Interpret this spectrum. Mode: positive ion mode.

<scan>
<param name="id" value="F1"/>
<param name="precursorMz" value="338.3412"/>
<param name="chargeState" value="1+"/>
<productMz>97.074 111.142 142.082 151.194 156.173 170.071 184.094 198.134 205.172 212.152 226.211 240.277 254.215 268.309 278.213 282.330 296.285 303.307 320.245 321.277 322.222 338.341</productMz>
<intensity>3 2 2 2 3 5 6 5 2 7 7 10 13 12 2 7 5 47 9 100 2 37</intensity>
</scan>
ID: Tentative composition C22H44NO+. Another ion of the same compound would help confirm this. Some main peaks are unassigned, so the spectrum may be mixed. RT 44.2 min.

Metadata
Organism or sample type: Homo sapiens
Mass spectrometer: LTQ Orbitrap Velos
Study design: Primary human airway epithelial cells were infected with icMERS-CoV or mock-infected and collected over a time course (0 to 48 h) for lipidomics. The design allows comparison of infected versus mock cells at matched time points.
Method: lipidomics, positive mode, LTQ Orbitrap Velos, HSS T3 column
Extract: MPLEx chloroform/methanol, organic phase
Treatment: icMERS-CoV infection
Material: primary human airway epithelial cells
Time: 0 h
Dataset: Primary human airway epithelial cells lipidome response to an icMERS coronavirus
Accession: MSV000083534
